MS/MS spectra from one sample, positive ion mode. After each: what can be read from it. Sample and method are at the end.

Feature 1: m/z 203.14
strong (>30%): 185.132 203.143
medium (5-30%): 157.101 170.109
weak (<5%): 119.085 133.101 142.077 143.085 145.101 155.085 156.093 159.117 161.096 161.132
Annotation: Small ions: 161.132 C12H17+, 157.101 C12H13+. No formula scored well. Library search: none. Retention 622 s.

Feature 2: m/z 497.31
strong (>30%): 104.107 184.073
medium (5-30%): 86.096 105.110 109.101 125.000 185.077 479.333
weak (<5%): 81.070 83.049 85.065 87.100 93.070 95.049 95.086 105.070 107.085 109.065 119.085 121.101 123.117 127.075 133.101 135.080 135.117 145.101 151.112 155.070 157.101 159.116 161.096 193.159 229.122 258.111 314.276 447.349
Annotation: Small ions: 109.101 C8H13+, 104.107 C5H14NO+, 86.096 C5H12N+. No formula scored well. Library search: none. Retention 612 s.

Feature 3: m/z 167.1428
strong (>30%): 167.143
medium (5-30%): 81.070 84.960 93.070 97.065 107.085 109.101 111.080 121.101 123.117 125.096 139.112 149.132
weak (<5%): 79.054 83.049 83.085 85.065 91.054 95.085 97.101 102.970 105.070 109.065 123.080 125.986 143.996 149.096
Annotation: Small ions: 149.132 C11H17+, 139.112 C9H15O+, 125.096 C8H13O+, 123.117 C9H15+, 121.101 C9H13+, 111.080 C7H11O+, 109.101 C8H13+, 107.085 C8H11+, 97.065 C6H9O+, 95.085 C7H11+, 93.070 C7H9+, 85.065 C5H9O+, 83.085 C6H11+, 83.049 C5H7O+, 81.070 C6H9+, 79.054 C6H7+. No formula scored well. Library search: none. Retention 603 s.

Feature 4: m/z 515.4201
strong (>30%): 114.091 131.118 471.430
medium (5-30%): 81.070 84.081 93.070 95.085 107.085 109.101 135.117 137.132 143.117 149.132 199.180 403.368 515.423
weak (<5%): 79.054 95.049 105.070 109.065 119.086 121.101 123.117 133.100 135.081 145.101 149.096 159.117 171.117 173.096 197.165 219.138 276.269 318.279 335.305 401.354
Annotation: Small ions: 149.132 C11H17+, 143.117 C7H15N2O+, 137.132 C10H17+, 135.117 C10H15+, 131.118 C6H15N2O+, 114.091 C6H12NO+, 109.101 C8H13+, 107.085 C8H11+, 95.085 C7H11+, 93.070 C7H9+, 84.081 C5H10N+, 81.070 C6H9+. No formula scored well. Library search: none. Retention 614 s.

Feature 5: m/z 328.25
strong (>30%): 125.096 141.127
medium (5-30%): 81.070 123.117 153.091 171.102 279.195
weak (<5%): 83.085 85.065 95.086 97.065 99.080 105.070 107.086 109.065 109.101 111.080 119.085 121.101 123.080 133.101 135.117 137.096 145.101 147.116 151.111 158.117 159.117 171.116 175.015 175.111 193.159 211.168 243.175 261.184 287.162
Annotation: Small ions: 171.102 C9H15O3+, 141.127 C9H17O+, 125.096 C8H13O+, 123.117 C9H15+, 81.070 C6H9+. No formula scored well. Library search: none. Retention 611 s.

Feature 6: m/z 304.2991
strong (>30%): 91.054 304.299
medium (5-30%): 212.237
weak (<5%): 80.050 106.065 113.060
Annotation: Small ions: 91.054 C7H7+, 80.050 C5H6N+. No formula scored well. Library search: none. Retention 614 s.

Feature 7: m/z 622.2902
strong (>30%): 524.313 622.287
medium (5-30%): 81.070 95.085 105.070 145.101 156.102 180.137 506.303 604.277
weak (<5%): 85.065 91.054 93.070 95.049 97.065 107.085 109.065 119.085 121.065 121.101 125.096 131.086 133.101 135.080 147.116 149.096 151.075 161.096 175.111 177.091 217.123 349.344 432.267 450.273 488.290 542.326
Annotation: Small ions: 156.102 C8H14NO2+, 149.096 C10H13O+, 147.116 C11H15+, 135.080 C9H11O+, 131.086 C10H11+, 125.096 C8H13O+, 121.101 C9H13+, 121.065 C8H9O+, 119.085 C9H11+, 109.065 C7H9O+, 107.085 C8H11+, 105.070 C8H9+, 97.065 C6H9O+, 95.085 C7H11+, 95.049 C6H7O+, 93.070 C7H9+, 91.054 C7H7+, 85.065 C5H9O+, 81.070 C6H9+. No formula scored well. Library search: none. Retention 610 s.

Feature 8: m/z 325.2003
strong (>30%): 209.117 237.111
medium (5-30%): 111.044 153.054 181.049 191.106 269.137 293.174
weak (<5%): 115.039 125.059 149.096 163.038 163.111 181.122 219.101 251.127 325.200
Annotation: Small ions: 153.054 C8H9O3+, 111.044 C6H7O2+. No formula scored well. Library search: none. Retention 604 s.

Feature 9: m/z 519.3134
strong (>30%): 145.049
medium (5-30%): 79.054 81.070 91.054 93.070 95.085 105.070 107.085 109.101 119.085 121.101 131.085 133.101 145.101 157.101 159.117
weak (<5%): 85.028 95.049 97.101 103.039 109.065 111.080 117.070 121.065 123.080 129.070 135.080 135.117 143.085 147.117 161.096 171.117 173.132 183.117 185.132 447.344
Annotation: Small ions: 159.117 C12H15+, 157.101 C12H13+, 145.049 C6H9O4+, 131.085 C10H11+, 121.101 C9H13+, 119.085 C9H11+, 109.101 C8H13+, 107.085 C8H11+, 105.070 C8H9+, 95.085 C7H11+, 93.070 C7H9+, 91.054 C7H7+, 81.070 C6H9+, 79.054 C6H7+. No formula scored well. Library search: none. Retention 610 s.

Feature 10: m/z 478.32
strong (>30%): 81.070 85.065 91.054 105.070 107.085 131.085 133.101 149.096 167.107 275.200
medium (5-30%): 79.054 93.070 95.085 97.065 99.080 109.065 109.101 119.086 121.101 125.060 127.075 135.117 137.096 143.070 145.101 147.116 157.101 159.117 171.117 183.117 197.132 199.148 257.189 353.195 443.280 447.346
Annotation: Small ions: 171.117 C13H15+, 167.107 C10H15O2+, 159.117 C12H15+, 157.101 C12H13+, 149.096 C10H13O+, 147.116 C11H15+, 143.070 C7H11O3+, 137.096 C9H13O+, 135.117 C10H15+, 131.085 C10H11+, 127.075 C7H11O2+, 125.060 C7H9O2+, 121.101 C9H13+, 119.086 C9H11+, 109.101 C8H13+, 109.065 C7H9O+, 107.085 C8H11+, 105.070 C8H9+, 99.080 C6H11O+, 97.065 C6H9O+, 95.085 C7H11+, 93.070 C7H9+, 91.054 C7H7+, 85.065 C5H9O+, 81.070 C6H9+, 79.054 C6H7+. No formula scored well. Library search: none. Retention 621 s.

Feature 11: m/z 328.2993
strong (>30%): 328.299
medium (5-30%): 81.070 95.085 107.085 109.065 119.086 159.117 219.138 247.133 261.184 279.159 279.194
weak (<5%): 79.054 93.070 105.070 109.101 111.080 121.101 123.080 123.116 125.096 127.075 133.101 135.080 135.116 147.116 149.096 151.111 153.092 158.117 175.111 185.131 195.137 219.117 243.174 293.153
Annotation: Small ions: 159.117 C12H15+, 147.116 C11H15+, 135.116 C10H15+, 127.075 C7H11O2+, 125.096 C8H13O+, 123.116 C9H15+, 123.080 C8H11O+, 121.101 C9H13+, 119.086 C9H11+, 111.080 C7H11O+, 109.101 C8H13+, 109.065 C7H9O+, 107.085 C8H11+, 105.070 C8H9+, 95.085 C7H11+, 93.070 C7H9+, 81.070 C6H9+, 79.054 C6H7+. No formula scored well. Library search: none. Retention 607 s.

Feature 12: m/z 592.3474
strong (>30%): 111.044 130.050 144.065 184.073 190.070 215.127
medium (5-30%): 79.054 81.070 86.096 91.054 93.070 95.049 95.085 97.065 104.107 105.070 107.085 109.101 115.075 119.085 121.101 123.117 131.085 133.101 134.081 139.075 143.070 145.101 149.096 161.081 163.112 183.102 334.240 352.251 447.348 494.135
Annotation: Small ions: 163.112 C11H15O+, 161.081 C7H13O4+, 149.096 C10H13O+, 144.065 C6H10NO3+, 143.070 C7H11O3+, 134.081 C5H12NO3+, 131.085 C10H11+, 130.050 C5H8NO3+, 123.117 C9H15+, 121.101 C9H13+, 119.085 C9H11+, 115.075 C6H11O2+, 111.044 C6H7O2+, 109.101 C8H13+, 107.085 C8H11+, 105.070 C8H9+, 104.107 C5H14NO+, 97.065 C6H9O+, 95.085 C7H11+, 95.049 C6H7O+, 93.070 C7H9+, 91.054 C7H7+, 86.096 C5H12N+, 81.070 C6H9+, 79.054 C6H7+. No formula scored well. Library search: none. Retention 607 s.

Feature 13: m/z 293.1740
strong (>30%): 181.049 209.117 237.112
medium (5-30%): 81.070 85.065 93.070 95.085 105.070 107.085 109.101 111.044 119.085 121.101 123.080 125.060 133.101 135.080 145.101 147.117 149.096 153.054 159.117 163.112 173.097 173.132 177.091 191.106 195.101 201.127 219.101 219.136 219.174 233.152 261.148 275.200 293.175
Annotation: Small ions: 173.132 C13H17+, 163.112 C11H15O+, 159.117 C12H15+, 153.054 C8H9O3+, 149.096 C10H13O+, 147.117 C11H15+, 125.060 C7H9O2+, 123.080 C8H11O+, 121.101 C9H13+, 119.085 C9H11+, 111.044 C6H7O2+, 109.101 C8H13+, 107.085 C8H11+, 105.070 C8H9+, 95.085 C7H11+, 93.070 C7H9+, 85.065 C5H9O+, 81.070 C6H9+. No formula scored well. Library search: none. Retention 604 s.

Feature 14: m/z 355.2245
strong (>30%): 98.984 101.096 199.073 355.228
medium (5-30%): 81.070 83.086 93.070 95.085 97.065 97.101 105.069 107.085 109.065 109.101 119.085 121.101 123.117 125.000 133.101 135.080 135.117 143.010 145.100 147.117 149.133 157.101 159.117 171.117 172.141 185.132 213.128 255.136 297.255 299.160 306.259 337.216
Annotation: Small ions: 171.117 C13H15+, 159.117 C12H15+, 157.101 C12H13+, 149.133 C11H17+, 147.117 C11H15+, 135.117 C10H15+, 135.080 C9H11O+, 123.117 C9H15+, 121.101 C9H13+, 119.085 C9H11+, 109.101 C8H13+, 109.065 C7H9O+, 107.085 C8H11+, 105.069 C8H9+, 101.096 C6H13O+, 97.101 C7H13+, 97.065 C6H9O+, 95.085 C7H11+, 93.070 C7H9+, 83.086 C6H11+, 81.070 C6H9+. No formula scored well. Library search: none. Retention 620 s.

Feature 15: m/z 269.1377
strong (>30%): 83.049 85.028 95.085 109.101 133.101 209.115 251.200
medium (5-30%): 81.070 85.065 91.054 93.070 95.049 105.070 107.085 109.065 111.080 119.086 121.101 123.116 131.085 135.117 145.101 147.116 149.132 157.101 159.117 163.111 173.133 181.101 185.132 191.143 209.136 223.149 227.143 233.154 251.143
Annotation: Small ions: 163.111 C11H15O+, 159.117 C12H15+, 149.132 C11H17+, 147.116 C11H15+, 135.117 C10H15+, 131.085 C10H11+, 123.116 C9H15+, 121.101 C9H13+, 119.086 C9H11+, 111.080 C7H11O+, 109.101 C8H13+, 109.065 C7H9O+, 107.085 C8H11+, 105.070 C8H9+, 95.085 C7H11+, 95.049 C6H7O+, 93.070 C7H9+, 91.054 C7H7+, 85.065 C5H9O+, 85.028 C4H5O2+, 83.049 C5H7O+, 81.070 C6H9+. No formula scored well. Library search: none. Retention 606 s.

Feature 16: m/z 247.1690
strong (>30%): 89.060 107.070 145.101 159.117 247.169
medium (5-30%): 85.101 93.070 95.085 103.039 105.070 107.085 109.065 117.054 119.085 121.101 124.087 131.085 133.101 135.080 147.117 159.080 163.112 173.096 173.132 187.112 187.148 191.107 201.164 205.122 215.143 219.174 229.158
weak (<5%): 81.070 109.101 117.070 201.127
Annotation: Small ions: 173.132 C13H17+, 163.112 C11H15O+, 159.117 C12H15+, 147.117 C11H15+, 135.080 C9H11O+, 131.085 C10H11+, 121.101 C9H13+, 119.085 C9H11+, 109.065 C7H9O+, 107.085 C8H11+, 105.070 C8H9+, 95.085 C7H11+, 93.070 C7H9+, 89.060 C4H9O2+, 85.101 C6H13+, 81.070 C6H9+. No formula scored well. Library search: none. Retention 620 s.
